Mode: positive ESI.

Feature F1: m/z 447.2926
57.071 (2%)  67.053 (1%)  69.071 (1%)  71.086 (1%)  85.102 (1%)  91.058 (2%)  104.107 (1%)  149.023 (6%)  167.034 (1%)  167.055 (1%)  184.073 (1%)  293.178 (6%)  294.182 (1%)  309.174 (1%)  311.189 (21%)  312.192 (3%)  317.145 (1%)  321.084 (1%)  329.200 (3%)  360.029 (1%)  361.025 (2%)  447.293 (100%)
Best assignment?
The ion is C21H44NaO8+. Another ion of the same compound would help confirm this. RT 1654 s.

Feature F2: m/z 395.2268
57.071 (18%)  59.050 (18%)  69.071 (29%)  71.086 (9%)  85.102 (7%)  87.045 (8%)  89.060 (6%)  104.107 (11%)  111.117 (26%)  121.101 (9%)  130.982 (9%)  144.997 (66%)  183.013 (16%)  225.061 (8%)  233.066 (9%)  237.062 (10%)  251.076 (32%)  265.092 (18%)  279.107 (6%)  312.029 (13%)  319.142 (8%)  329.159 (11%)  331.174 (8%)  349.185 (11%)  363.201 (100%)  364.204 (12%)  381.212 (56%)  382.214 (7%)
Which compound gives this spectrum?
Losses from the precursor: CH4O to 363.201, C2H6O to 349.185. Fragments with one fitting formula: 121.101 C9H13+, 111.117 C8H15+, 104.107 C5H14NO+, 89.060 C4H9O2+, 87.045 C4H7O2+, 85.102 C6H13+, 71.086 C5H11+, 69.071 C5H9+. RT 1654 s.

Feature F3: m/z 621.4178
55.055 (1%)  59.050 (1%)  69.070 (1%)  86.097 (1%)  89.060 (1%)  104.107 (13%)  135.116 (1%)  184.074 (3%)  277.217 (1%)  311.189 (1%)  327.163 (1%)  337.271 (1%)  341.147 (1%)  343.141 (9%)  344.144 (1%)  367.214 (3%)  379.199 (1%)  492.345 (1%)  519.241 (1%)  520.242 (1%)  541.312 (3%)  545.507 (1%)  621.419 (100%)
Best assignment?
The ion is C30H62NaO11+. Another ion of the same compound would help confirm this. RT 1655 s.

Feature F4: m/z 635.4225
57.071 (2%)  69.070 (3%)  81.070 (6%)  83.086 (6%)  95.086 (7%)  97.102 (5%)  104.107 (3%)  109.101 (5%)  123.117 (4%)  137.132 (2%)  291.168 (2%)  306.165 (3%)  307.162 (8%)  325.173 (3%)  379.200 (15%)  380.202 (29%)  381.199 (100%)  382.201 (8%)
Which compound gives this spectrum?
Fragments with one fitting formula: 109.101 C8H13+, 95.086 C7H11+, 83.086 C6H11+, 81.070 C6H9+. RT 1655 s.

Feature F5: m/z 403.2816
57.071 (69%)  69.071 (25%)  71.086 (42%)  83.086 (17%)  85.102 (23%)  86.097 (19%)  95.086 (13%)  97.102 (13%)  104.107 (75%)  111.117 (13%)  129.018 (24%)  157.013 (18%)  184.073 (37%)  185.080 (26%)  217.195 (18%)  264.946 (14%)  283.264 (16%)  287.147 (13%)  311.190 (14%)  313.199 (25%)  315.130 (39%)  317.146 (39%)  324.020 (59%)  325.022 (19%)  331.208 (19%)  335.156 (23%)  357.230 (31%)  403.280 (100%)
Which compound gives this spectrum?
Fragments with one fitting formula: 111.117 C8H15+, 104.107 C5H14NO+, 97.102 C7H13+, 95.086 C7H11+, 86.097 C5H12N+, 85.102 C6H13+, 83.086 C6H11+, 71.086 C5H11+, 69.071 C5H9+. Commonly read as 104.107 (choline), though other structures fit. RT 1655 s.

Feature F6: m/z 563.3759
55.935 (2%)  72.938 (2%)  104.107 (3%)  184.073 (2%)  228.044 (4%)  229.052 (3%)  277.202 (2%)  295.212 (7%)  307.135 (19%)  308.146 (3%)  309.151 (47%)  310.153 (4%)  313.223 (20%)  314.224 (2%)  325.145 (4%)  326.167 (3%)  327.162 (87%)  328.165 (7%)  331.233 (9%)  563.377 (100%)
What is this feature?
The ion is C27H56NaO10+. Another ion of the same compound would help confirm this. RT 1656 s.

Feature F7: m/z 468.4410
57.071 (13%)[C4H9+]  59.050 (6%)[C3H7O+]  62.061 (14%)[C2H8NO+]  69.070 (5%)[C5H9+]  71.086 (7%)[C5H11+]  81.070 (5%)[C6H9+]  83.086 (4%)[C6H11+]  85.065 (3%)  85.102 (3%)  89.060 (12%)  101.060 (20%)[C5H9O2+]  102.092 (5%)[C5H12NO+]  104.107 (10%)[C5H14NO+]  123.117 (8%)[C9H15+]  133.086 (7%)  184.073 (5%)  293.180 (4%)  306.127 (7%)  311.190 (9%)  311.294 (26%)  312.298 (3%)  327.289 (13%)  328.164 (2%)  328.321 (21%)[C20H42NO2+]  368.352 (100%)[C23H46NO2+]  369.354 (12%)  454.137 (6%)  468.441 (65%)[precursor]
What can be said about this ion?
[M+H]+ of C29H57NO3; a weak lead is CCCCCCCCCCCCCCCCCC(=O)OCCN1C(C)(C)CC(O)CC1(C)C or something close to it. Estimated probability 0.69. RT 1656 s.
Structure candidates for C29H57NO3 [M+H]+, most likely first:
CCCCCCCCCCCCCCCCCC(=O)OCCN1C(C)(C)CC(O)CC1(C)C (0.69)
not listed (0.31)

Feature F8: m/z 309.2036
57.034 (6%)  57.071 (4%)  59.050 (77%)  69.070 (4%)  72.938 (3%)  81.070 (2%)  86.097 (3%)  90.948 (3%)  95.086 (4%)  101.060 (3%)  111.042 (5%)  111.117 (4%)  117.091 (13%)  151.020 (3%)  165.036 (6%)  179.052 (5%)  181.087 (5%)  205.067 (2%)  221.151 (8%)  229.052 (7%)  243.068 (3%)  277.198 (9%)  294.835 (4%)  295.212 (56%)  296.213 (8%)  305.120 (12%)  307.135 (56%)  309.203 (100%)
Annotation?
Best ion formula, uncertain: C16H30NaO4+. This scan alone may not settle the call. RT 1656 s.

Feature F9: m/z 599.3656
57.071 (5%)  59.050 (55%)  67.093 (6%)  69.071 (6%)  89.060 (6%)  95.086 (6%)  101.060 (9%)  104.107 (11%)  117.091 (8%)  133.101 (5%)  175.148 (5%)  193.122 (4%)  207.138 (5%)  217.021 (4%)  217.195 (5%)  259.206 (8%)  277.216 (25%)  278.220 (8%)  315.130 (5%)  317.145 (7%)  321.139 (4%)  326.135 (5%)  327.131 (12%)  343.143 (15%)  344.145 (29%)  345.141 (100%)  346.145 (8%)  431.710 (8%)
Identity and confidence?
Fragments with one fitting formula: 117.091 C6H13O2+, 104.107 C5H14NO+, 101.060 C5H9O2+, 95.086 C7H11+, 89.060 C4H9O2+, 69.071 C5H9+. RT 1657 s.

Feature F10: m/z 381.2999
57.071 (49%)[C4H9+]  59.050 (30%)[C3H7O+]  67.055 (44%)[C5H7+]  69.071 (39%)[C5H9+]  71.086 (19%)[C5H11+]  81.070 (85%)[C6H9+]  83.086 (57%)[C6H11+]  93.070 (21%)[C7H9+]  95.086 (100%)[C7H11+]  97.102 (40%)[C7H13+]  104.107 (24%)  107.086 (21%)[C8H11+]  109.102 (66%)[C8H13+]  111.117 (17%)[C8H15+]  121.101 (27%)[C9H13+]  123.117 (38%)[C9H15+]  135.117 (24%)[C10H15+]  137.133 (16%)[C10H17+]  142.969 (19%)  149.133 (16%)[C11H17+]  158.964 (18%)  177.164 (17%)[C13H21+]  271.242 (35%)[C20H31+]  272.874 (17%)  289.252 (43%)  307.163 (34%)  311.190 (14%)  340.799 (15%)
What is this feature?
A weak lead: MG 20:3, C23H40O4, [M+H]+. Estimated probability 0.69. RT 1657 s.

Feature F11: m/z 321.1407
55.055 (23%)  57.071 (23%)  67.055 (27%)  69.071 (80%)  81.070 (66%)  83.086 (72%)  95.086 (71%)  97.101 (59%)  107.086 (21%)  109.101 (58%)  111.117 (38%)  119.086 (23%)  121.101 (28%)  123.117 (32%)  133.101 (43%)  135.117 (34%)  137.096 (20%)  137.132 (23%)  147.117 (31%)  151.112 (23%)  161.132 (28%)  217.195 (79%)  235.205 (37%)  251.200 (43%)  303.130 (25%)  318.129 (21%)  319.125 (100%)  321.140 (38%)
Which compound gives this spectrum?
Losses from the precursor: H2O to 303.130. Fragments with one fitting formula: 137.132 C10H17+, 135.117 C10H15+, 133.101 C10H13+, 123.117 C9H15+, 121.101 C9H13+, 119.086 C9H11+, 111.117 C8H15+, 109.101 C8H13+, 107.086 C8H11+, 97.101 C7H13+, 95.086 C7H11+, 83.086 C6H11+, 81.070 C6H9+, 69.071 C5H9+, 67.055 C5H7+. RT 1657 s.

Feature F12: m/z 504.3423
86.097 (15%)[C5H12N+]  104.107 (58%)[C5H14NO+]  146.982 (4%)[C2H5NaO4P+]  195.003 (3%)  315.129 (2%)  317.145 (2%)  319.142 (3%)  363.290 (3%)  445.269 (100%)[C21H43NaO6P+ (loss of C3H9N)]  446.272 (11%)  491.078 (4%)  504.344 (3%)[precursor]
Which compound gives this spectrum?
A weak lead: LPC O-16:0, C24H52NO6P, [M+Na]+. Estimated probability 0.64. RT 1657 s.

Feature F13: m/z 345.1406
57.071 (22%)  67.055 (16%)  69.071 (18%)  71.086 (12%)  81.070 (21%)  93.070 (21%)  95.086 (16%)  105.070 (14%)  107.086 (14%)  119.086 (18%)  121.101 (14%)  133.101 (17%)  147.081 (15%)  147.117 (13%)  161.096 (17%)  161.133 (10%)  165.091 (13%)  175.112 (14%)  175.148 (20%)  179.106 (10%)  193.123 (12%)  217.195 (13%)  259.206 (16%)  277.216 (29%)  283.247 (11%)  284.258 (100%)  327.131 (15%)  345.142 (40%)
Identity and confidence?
Losses from the precursor: H2O to 327.131. Fragments with one fitting formula: 161.133 C12H17+, 147.117 C11H15+, 133.101 C10H13+, 121.101 C9H13+, 119.086 C9H11+, 107.086 C8H11+, 105.070 C8H9+, 95.086 C7H11+, 93.070 C7H9+, 81.070 C6H9+, 71.086 C5H11+, 69.071 C5H9+. RT 1657 s.

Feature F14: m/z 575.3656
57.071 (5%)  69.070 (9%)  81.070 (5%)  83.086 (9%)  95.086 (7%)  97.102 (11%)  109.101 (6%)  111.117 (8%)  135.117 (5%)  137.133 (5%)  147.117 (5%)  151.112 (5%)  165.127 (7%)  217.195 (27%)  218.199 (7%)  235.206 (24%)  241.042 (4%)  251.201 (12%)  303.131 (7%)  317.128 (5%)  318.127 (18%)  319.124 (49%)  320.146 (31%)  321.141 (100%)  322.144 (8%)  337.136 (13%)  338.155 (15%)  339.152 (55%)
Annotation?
Fragments with one fitting formula: 111.117 C8H15+, 109.101 C8H13+, 97.102 C7H13+, 95.086 C7H11+, 83.086 C6H11+, 69.070 C5H9+. RT 1658 s.

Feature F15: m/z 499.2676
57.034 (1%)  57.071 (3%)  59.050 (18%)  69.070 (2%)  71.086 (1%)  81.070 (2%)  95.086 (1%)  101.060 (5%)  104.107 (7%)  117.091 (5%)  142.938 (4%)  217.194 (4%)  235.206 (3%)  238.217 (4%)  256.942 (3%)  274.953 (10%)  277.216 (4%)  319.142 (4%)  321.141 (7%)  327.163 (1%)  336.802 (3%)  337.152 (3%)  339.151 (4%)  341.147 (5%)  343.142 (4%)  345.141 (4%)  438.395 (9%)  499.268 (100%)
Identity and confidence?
Fragments with one fitting formula: 117.091 C6H13O2+, 104.107 C5H14NO+, 101.060 C5H9O2+, 95.086 C7H11+, 81.070 C6H9+, 71.086 C5H11+, 69.070 C5H9+, 57.071 C4H9+. Commonly read as 104.107 (choline), though other structures fit. RT 1659 s.

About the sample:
Organism or sample type: Bathymodiolus puteoserpentis
Acquired on: Q Exactive
Preparation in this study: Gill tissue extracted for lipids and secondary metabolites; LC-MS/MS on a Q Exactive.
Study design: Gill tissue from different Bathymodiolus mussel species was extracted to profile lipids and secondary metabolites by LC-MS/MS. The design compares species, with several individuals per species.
Material: gill tissue
Data set: Bathymodiolus comp
Tags: metabolomics
